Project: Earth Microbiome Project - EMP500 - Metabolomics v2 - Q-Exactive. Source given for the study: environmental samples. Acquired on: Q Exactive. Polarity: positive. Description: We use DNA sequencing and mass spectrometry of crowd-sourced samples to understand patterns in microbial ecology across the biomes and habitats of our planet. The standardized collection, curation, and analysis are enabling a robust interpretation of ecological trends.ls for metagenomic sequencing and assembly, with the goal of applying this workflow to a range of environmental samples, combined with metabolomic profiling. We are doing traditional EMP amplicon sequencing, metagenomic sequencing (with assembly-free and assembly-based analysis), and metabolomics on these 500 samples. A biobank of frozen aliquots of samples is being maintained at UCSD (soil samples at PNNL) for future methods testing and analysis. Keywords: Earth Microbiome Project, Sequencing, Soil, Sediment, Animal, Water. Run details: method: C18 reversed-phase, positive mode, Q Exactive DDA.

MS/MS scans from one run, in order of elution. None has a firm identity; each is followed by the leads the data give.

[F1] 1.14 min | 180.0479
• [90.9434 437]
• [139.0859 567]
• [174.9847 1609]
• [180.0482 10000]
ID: Ion formula probably C9H10NOS+.

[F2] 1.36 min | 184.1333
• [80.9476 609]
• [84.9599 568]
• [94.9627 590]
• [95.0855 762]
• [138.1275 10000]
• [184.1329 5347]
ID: Ion C10H18NO2+, likely [M+H]+ of C10H17NO2; structure open. Likely class: Carboxylic acids and derivatives. Estimated probability 0.90.
Peak assignments: 184.1329 C10H18NO2+ precursor | 138.1275 C9H16N+ loss of CH2O2 | 95.0855 C7H11+ loss of C3H7NO2

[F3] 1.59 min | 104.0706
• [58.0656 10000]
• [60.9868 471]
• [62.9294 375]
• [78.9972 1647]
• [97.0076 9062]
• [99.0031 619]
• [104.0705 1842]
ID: Ion C4H10NO2+, likely [M+H]+ of C4H9NO2; structure open.

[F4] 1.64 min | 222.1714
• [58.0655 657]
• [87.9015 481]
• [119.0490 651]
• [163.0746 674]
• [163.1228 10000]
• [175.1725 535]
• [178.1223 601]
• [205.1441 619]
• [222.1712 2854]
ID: Ion C11H20N5+, likely [M+H]+ of C11H19N5; structure open. Estimated probability 0.76.
Peak assignments: 222.1712 C11H20N5+ precursor | 205.1441 C11H17N4+ loss of NH3 | 163.1228 C10H15N2+ loss of CH5N3 | 58.0655 C3H8N+ loss of C8H12N4

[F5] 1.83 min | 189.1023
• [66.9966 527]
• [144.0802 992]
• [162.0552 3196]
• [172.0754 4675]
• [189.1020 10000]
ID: Ion C11H13N2O+, likely [M+H]+ of C11H12N2O; structure open. Estimated probability 0.90.
Peak assignments: 189.1020 C11H13N2O+ precursor | 172.0754 C11H10NO+ loss of NH3 | 144.0802 C10H10N+ loss of CH3NO
Candidates for C11H12N2O [M+H]+, with the chance of each: 1-methyl-4H-quinoline-3-carboxamide, CN1C=C(C(N)=O)Cc2ccccc21: 6% | O=C1NCC2NCCc3cccc1c32: 4% | 4-amino-1,3,4,5-tetrahydrobenzo[cd]indol-6-ol, NC1Cc2c[nH]c3ccc(O)c(c23)C1: 3% | not listed: 87%

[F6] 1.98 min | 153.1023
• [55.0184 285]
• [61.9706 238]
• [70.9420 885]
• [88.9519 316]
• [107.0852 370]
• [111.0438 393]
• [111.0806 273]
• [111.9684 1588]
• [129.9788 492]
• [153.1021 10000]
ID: Ion formula probably C8H13N2O+. Another ion of the same compound would help confirm this.

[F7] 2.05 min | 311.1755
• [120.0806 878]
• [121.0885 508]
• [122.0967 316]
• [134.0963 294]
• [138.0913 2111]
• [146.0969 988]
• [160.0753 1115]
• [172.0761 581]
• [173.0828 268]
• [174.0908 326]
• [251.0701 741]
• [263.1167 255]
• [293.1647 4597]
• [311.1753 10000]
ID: [M+H]+ of C19H22N2O2; best candidate, uncertain: Sarpagine, CC=C1CN2C3CC1C(CO)C2Cc1c3[nH]c2ccc(O)cc12. Likely class: Macroline alkaloids. Estimated probability 0.54.
Peak assignments: 311.1753 C19H23N2O2+ precursor | 293.1647 C19H21N2O+ loss of H2O | 174.0908 C11H12NO+ loss of C8H11NO | 172.0761 C11H10NO+ loss of C8H13NO | 160.0753 C10H10NO+ loss of C9H13NO | 146.0969 C10H12N+ loss of C9H11NO2 | 138.0913 C8H12NO+ loss of C11H11NO | 134.0963 C9H12N+ loss of C10H11NO2 | 122.0967 C8H12N+ loss of C11H11NO2 | 120.0806 C8H10N+ loss of C11H13NO2
Candidates for C19H22N2O2 [M+H]+, with the chance of each: Sarpagine, CC=C1CN2C3CC1C(CO)C2Cc1c3[nH]c2ccc(O)cc12: 54% | CC=C1CN2C3CC1C(CO)C2Cc1[nH]c2cc(O)ccc2c13: 6% | not listed: 40%

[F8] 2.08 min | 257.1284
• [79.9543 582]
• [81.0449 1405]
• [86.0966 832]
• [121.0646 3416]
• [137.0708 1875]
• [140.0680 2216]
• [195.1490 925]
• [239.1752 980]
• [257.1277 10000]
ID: Ion formula probably C15H17N2O2+. Estimated probability 0.87.
Peak assignments: 257.1277 C15H17N2O2+ precursor | 137.0708 C7H9N2O+ loss of C8H8O | 121.0646 C8H9O+ loss of C7H8N2O | 86.0966 C5H12N+ loss of C10H5NO2 | 81.0449 C4H5N2+ loss of C11H12O2

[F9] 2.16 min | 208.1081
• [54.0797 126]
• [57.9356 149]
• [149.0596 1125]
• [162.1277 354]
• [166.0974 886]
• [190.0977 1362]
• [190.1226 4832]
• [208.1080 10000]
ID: The ion is C10H14N3O2+. Another ion of the same compound would help confirm this.

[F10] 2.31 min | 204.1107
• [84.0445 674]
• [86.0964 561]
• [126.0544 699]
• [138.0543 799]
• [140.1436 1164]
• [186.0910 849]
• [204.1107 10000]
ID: The ion is C9H15N3NaO+. Another ion of the same compound would help confirm this.

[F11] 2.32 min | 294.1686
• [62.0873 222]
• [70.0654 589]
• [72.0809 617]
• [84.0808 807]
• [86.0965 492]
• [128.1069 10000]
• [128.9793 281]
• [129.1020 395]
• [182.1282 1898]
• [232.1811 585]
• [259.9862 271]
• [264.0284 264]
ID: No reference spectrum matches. No formula scored well. Fragments with one fitting formula: 128.1069 C7H14NO+, 84.0808 C5H10N+, 72.0809 C4H10N+, 70.0654 C4H8N+.

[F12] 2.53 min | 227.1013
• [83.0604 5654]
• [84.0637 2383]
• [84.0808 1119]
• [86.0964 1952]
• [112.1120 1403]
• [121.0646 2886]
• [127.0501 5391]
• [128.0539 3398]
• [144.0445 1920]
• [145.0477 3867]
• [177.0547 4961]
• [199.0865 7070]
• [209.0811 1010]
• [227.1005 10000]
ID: Ion formula probably C13H12N3O+. The selected precursor is its M+1 isotope peak.

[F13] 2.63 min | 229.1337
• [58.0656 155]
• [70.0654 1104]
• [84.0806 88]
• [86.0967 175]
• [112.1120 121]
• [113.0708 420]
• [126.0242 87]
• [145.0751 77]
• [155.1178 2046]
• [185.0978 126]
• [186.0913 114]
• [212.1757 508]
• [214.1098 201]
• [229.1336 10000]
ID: Ion C14H17N2O+, likely [M+H]+ of C14H16N2O; structure open.

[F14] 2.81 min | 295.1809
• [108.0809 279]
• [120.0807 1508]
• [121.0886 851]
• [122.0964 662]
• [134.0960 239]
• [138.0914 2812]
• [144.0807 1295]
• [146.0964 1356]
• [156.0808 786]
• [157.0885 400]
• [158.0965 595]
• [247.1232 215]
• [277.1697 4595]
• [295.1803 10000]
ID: Tentatively Koumidine, CC=C1CN2C3CC1C(CO)C2Cc1c3[nH]c2ccccc12 or a related isomer (C19H22N2O, [M+H]+). Estimated probability 0.51.
Peak assignments: 295.1803 C19H23N2O+ precursor | 277.1697 C19H21N2+ loss of H2O | 247.1232 C17H15N2+ loss of C2H8O | 158.0965 C11H12N+ loss of C8H11NO | 156.0808 C11H10N+ loss of C8H13NO | 146.0964 C10H12N+ loss of C9H11NO | 144.0807 C10H10N+ loss of C9H13NO | 138.0914 C8H12NO+ loss of C11H11N | 134.0960 C9H12N+ loss of C10H11NO | 122.0964 C8H12N+ loss of C11H11NO | 120.0807 C8H10N+ loss of C11H13NO | 108.0809 C7H10N+ loss of C12H13NO
Candidates for C19H22N2O [M+H]+, with the chance of each: Koumidine, CC=C1CN2C3CC1C(CO)C2Cc1c3[nH]c2ccccc12: 21% | CC=C1C[N+]2([O-])C3CC1C(C)C2Cc1c3[nH]c2ccccc12 (in silico): 3% | not listed: 76%

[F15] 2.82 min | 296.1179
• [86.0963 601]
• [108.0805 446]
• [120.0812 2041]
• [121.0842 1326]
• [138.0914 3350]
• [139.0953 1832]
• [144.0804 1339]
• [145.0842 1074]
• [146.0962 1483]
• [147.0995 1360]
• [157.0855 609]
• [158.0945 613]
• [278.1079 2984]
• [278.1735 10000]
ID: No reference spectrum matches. No formula scored well. Losses from the precursor: H2O to 278.1079. Fragments with one fitting formula: 144.0804 C10H10N+, 138.0914 C8H12NO+, 120.0812 C8H10N+, 86.0963 C5H12N+. Often a marker: 120.0812 (phenylalanine immonium); isomers are possible.

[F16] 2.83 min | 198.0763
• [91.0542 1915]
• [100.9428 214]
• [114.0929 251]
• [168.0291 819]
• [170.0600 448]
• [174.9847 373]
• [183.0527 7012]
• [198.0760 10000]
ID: Ion formula probably C9H12NO4+. Estimated probability 0.87.
Peak assignments: 198.0760 C9H12NO4+ precursor | 183.0527 C8H9NO4+• | 168.0291 C7H6NO4+ loss of C2H6 | 91.0542 C7H7+ loss of C2H5NO4

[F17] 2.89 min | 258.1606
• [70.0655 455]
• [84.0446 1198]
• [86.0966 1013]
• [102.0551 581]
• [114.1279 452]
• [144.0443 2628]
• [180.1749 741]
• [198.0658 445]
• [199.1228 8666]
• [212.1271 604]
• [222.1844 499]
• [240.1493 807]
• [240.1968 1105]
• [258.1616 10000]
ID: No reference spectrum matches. Candidate ion formulas, none certain: C15H20N3O+, score 0.65. If right, neutral C15H19N3O, [M+H]+. If C15H20N3O+: peaks explained: 240.1493 C15H18N3+, 199.1228 C13H15N2+, 144.0443 C9H6NO+, 114.1279 C7H16N+, 86.0966 C5H12N+, 84.0446 C4H6NO+, 70.0655 C4H8N+.

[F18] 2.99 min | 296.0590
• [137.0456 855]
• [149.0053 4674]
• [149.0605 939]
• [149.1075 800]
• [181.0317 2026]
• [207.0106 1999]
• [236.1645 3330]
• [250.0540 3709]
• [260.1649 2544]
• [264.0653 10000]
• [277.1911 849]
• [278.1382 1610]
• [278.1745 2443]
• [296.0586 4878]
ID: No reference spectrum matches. No formula scored well. Losses from the precursor: CH2O2 to 250.0540. Fragments with one fitting formula: 137.0456 C5H5N4O+.

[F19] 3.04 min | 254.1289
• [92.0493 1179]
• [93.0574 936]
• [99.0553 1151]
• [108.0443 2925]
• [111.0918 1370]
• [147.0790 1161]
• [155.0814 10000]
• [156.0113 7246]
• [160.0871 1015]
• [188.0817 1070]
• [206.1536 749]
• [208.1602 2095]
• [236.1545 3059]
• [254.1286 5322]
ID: The ion is C15H16N3O+. This scan alone may not settle the call.

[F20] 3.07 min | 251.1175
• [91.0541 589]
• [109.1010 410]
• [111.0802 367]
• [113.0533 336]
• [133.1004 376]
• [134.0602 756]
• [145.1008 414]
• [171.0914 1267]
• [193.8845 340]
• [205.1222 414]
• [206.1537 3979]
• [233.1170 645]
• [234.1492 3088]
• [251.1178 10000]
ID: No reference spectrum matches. No formula scored well. Fragments with one fitting formula: 171.0914 C11H11N2+, 145.1008 C11H13+, 111.0802 C7H11O+, 109.1010 C8H13+, 91.0541 C7H7+.

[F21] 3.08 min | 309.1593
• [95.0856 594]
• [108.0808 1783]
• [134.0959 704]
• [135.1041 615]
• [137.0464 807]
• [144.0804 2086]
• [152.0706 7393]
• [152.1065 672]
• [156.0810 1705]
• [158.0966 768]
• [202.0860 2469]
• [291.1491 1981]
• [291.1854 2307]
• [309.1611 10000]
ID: Ion C19H21N2O2+, likely [M+H]+ of C19H20N2O2; structure open. Likely class: Macroline alkaloids. Estimated probability 0.74.
Peak assignments: 309.1611 C19H21N2O2+ precursor | 291.1491 C19H19N2O+ loss of H2O | 202.0860 C12H12NO2+ loss of C7H9N | 158.0966 C11H12N+ loss of C8H9NO2 | 156.0810 C11H10N+ loss of C8H11NO2 | 152.1065 C9H14NO+ loss of C10H7NO | 152.0706 C8H10NO2+ loss of C11H11N | 144.0804 C10H10N+ loss of C9H11NO2 | 137.0464 C7H7NO2+• | 134.0959 C9H12N+ loss of C10H9NO2 | 108.0808 C7H10N+ | 95.0856 C7H11+
Candidates, with the chance of each: CC=C1CN2C3CC1C(C(=O)O)C2Cc1c3[nH]c2ccccc12 as [M+H]+ (in silico): 17% | CC1C(C=O)C2CC3c4[nH]c5ccccc5c4CC(C2C=O)N31 as [M+H]+: 5% | CC=C1C[N+]23CCc4c([nH]c5ccccc45)C2CC1C3C(=O)O as [M+H]+: 5% | not listed: 73%

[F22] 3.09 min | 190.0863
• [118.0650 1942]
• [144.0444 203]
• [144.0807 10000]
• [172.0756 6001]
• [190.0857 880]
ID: [M+H]+ of C11H11NO2; best candidate, uncertain: 2-hydroxy-1-(1H-indol-3-yl)propan-1-one, CC(O)C(=O)c1c[nH]c2ccccc12. Estimated probability 0.51.
Peak assignments: 190.0857 C11H12NO2+ precursor | 172.0756 C11H10NO+ loss of H2O | 144.0807 C10H10N+ loss of CH2O2 | 118.0650 C8H8N+ loss of C3H4O2
Candidates for C11H11NO2 [M+H]+, with the chance of each: 2-hydroxy-1-(1H-indol-3-yl)propan-1-one, CC(O)C(=O)c1c[nH]c2ccccc12: 51% | not listed: 49%

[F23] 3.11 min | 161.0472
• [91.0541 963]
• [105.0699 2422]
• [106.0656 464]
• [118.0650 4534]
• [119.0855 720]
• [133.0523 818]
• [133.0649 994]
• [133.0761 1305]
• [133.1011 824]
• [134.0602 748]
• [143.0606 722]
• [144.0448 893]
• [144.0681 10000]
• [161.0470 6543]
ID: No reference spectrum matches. No formula scored well. Fragments with one fitting formula: 91.0541 C7H7+.

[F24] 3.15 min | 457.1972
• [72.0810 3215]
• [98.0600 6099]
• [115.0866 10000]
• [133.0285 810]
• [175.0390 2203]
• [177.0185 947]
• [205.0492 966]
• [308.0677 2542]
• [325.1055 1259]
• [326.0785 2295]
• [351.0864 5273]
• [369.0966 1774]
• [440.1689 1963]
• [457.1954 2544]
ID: Ion C24H29N2O7+, likely [M+H]+ of C24H28N2O7; structure open. This scan alone may not settle the call. Estimated probability 0.86.
Peak assignments: 457.1954 C24H29N2O7+ precursor | 440.1689 C24H26NO7+ loss of NH3 | 369.0966 C20H17O7+ loss of C4H12N2 | 326.0785 C18H14O6+• | 308.0677 C18H12O5+• | 205.0492 C11H9O4+ | 177.0185 C9H5O4+ | 175.0390 C10H7O3+ | 133.0285 C8H5O2+ | 115.0866 C5H11N2O+ | 98.0600 C5H8NO+ | 72.0810 C4H10N+

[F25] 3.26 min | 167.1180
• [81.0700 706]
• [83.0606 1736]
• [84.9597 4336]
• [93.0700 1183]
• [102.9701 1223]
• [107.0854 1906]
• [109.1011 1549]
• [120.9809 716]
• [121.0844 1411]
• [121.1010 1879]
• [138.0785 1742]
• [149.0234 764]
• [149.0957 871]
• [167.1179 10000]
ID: Ion C9H15N2O+, likely [M+H]+ of C9H14N2O; structure open.

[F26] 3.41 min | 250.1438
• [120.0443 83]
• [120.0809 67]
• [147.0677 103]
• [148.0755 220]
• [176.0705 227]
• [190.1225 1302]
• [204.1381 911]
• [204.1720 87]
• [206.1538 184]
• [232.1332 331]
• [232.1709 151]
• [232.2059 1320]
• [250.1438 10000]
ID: The ion is C14H20NO3+. Estimated probability 0.99.
Peak assignments: 250.1438 C14H20NO3+ precursor | 232.1332 C14H18NO2+ loss of H2O | 206.1538 C13H20NO+ loss of CO2 | 204.1381 C13H18NO+ loss of CH2O2 | 190.1225 C12H16NO+ loss of C2H4O2 | 176.0705 C10H10NO2+ loss of C4H10O | 148.0755 C9H10NO+ loss of C5H10O2 | 120.0809 C8H10N+ loss of C6H10O3 | 120.0443 C7H6NO+ loss of C7H14O2

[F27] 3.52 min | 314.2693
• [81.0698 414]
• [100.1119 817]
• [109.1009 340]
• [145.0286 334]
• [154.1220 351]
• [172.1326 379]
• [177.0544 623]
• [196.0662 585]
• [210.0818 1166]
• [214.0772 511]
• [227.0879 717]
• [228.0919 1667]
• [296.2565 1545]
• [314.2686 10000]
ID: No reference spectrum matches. No formula scored well. Fragments with one fitting formula: 109.1009 C8H13+, 100.1119 C6H14N+, 81.0698 C6H9+.

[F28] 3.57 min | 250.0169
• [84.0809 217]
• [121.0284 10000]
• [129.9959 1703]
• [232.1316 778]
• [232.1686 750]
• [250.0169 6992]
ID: Ion formula probably C11H8NO4S+. Estimated probability 0.82.
Peak assignments: 250.0169 C11H8NO4S+ precursor | 129.9959 C4H4NO2S+ loss of C7H4O2 | 121.0284 C7H5O2+ loss of C4H3NO2S

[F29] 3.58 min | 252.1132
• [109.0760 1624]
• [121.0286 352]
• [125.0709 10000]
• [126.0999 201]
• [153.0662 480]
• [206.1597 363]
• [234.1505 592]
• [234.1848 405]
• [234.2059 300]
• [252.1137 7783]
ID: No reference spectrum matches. Candidate ion formulas, none certain: C15H14N3O+, score 0.37.
